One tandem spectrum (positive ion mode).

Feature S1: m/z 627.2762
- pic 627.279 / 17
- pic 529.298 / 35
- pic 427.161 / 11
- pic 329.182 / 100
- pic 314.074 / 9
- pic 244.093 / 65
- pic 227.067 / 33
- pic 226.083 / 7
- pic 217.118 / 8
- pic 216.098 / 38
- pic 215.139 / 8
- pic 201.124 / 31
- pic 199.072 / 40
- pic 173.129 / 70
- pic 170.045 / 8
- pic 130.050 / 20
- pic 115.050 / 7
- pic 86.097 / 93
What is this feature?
Best ion formula, uncertain: C23H44N6O12P+. This scan alone may not settle the call. (p = 0.72). RT = 1.9 min.
Peaks:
m/z 86.097 C5H12N+
m/z 115.050 C4H7N2O2+
m/z 130.050 C5H8NO3+
m/z 173.129 C8H17N2O2+
m/z 199.072 C8H11N2O4+
m/z 201.124 C9H17N2O3+
m/z 216.098 C8H14N3O4+
m/z 226.083 C9H12N3O4+
m/z 227.067 C9H11N2O5+
m/z 244.093 C9H14N3O5+
m/z 529.298 C23H41N6O8+ (H3PO4 lost)
m/z 627.279 precursor

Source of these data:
Source: Bacillus subtilis
Instrument: Q Exactive
Study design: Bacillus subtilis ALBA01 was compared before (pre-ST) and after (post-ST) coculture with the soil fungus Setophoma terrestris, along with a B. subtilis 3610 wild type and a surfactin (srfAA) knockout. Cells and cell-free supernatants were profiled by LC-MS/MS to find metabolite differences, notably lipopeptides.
This injection: medium: LB
Project: Bacilus subtilis fungus interaction II
MassIVE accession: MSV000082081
